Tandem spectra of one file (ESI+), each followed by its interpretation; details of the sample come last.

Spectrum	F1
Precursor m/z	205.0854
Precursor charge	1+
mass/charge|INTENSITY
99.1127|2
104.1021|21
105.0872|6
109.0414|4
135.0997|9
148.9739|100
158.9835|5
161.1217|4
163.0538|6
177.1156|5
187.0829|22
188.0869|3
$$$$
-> Ion formula C12H13O3+; adduct and structure open. This scan alone may not settle the call. Some main peaks are unassigned, so the spectrum may be mixed. tR 10.3 min.

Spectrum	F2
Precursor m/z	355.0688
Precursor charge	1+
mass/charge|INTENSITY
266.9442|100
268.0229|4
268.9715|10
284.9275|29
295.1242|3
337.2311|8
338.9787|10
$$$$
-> Likely inorganic or metal-containing ion. This scan alone may not settle the call. Estimated probability 0.78. tR 11.1 min.

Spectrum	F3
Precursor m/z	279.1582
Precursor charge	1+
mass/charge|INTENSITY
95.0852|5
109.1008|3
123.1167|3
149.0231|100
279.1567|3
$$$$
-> Tentatively Dibutyl phthalate, CCCCOC(=O)c1ccccc1C(=O)OCCCC or a related isomer (C16H22O4, [M+H]+). Likely class: Benzene and substituted derivatives. Estimated probability 0.52. tR 10.5 min.
Annotated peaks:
- 279.1567 = precursor
- 149.0231 = C8H5O3+
- 95.0852 = C7H11+
Possible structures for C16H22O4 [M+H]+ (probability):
- Dibutyl phthalate, CCCCOC(=O)c1ccccc1C(=O)OCCCC, p=52%
- Diisobutyl phthalate, CC(C)COC(=O)c1ccccc1C(=O)OCC(C)C, p=7%
- MEHP, CCCCC(CC)COC(=O)c1ccccc1C(=O)O, p=5%
- none of these, p=36%

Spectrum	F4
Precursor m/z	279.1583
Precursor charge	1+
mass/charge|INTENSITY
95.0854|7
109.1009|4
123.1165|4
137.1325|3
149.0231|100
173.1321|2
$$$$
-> Tentatively Dibutyl phthalate, CCCCOC(=O)c1ccccc1C(=O)OCCCC or a related isomer (C16H22O4, [M+H]+). Likely class: Benzene and substituted derivatives. Estimated probability 0.51. tR 11.1 min.
Annotated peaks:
- 149.0231 = C8H5O3+
- 123.1165 = C9H15+
- 109.1009 = C8H13+
- 95.0854 = C7H11+
Possible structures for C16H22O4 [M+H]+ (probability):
- Dibutyl phthalate, CCCCOC(=O)c1ccccc1C(=O)OCCCC, p=51%
- Diisobutyl phthalate, CC(C)COC(=O)c1ccccc1C(=O)OCC(C)C, p=7%
- MEHP, CCCCC(CC)COC(=O)c1ccccc1C(=O)O, p=5%
- none of these, p=37%

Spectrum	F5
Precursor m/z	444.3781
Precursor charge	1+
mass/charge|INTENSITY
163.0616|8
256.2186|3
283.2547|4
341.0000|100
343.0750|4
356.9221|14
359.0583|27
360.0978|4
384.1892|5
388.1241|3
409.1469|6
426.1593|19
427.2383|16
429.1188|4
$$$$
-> Likely siloxane background ion. This scan alone may not settle the call. Estimated probability 0.93. tR 10.3 min.

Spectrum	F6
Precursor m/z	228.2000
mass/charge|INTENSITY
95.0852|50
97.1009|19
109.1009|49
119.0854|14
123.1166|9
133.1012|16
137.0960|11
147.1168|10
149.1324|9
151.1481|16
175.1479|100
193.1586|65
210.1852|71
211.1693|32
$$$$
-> No confident match or formula. tR 10.3 min.

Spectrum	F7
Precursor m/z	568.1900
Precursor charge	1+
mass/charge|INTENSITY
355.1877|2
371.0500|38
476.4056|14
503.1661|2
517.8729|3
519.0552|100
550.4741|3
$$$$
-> Likely siloxane background ion. This scan alone may not settle the call. Estimated probability 0.93. tR 11.1 min.

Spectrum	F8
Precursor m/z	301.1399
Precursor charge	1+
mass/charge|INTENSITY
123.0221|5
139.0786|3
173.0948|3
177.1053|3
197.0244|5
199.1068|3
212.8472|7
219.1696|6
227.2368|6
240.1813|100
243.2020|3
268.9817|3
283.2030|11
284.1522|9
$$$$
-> Ion formula C16H22NaO4+; adduct and structure open. Another ion of the same compound would help confirm this. tR 10.3 min.

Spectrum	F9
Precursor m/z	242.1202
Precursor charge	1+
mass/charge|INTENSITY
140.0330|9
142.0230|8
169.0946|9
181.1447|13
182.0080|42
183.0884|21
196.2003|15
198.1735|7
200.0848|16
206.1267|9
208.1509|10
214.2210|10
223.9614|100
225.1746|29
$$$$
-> Best ion formula, uncertain: C12H20NO2S+. This scan alone may not settle the call. Some main peaks are unassigned, so the spectrum may be mixed. tR 10.9 min.

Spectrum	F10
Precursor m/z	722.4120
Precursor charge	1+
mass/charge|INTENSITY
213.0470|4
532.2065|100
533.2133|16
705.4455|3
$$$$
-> Best ion formula, uncertain: C42H57N3NaO6+. This scan alone may not settle the call. Some main peaks are unassigned, so the spectrum may be mixed. tR 10.6 min.

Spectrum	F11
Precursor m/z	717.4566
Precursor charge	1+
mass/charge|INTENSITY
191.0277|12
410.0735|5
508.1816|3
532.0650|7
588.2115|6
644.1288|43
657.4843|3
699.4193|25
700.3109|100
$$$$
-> Best ion formula, uncertain: C42H61N4O6+. This scan alone may not settle the call. Some main peaks are unassigned, so the spectrum may be mixed. tR 10.6 min.

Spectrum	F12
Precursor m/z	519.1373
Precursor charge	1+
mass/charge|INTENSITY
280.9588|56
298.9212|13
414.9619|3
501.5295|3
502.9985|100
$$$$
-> Likely siloxane background ion. This scan alone may not settle the call. Estimated probability 0.93. tR 11.1 min.

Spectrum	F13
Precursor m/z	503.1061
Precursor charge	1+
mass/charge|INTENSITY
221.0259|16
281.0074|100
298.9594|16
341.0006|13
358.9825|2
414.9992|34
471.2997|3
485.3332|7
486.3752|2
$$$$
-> Likely siloxane background ion. This scan alone may not settle the call. Estimated probability 0.93. tR 11.2 min.

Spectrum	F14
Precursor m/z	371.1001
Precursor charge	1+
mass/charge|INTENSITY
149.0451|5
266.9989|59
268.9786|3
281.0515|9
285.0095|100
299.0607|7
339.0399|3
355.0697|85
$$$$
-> Likely siloxane background ion. This scan alone may not settle the call. Estimated probability 0.93. tR 11.1 min.

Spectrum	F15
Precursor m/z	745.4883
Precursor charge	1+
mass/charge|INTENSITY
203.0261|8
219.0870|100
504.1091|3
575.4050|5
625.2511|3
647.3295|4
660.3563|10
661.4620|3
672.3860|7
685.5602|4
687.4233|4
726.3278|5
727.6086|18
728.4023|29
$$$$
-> Best ion formula, uncertain: C44H65N4O6+. Another ion of the same compound would help confirm this. Estimated probability 0.69. tR 11.0 min.
Annotated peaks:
- 575.4050 = C33H55N2O6+
- 219.0870 = C10H11N4O2+

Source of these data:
Sample origin: Homo sapiens
MS platform: LTQ Velos ETD
Study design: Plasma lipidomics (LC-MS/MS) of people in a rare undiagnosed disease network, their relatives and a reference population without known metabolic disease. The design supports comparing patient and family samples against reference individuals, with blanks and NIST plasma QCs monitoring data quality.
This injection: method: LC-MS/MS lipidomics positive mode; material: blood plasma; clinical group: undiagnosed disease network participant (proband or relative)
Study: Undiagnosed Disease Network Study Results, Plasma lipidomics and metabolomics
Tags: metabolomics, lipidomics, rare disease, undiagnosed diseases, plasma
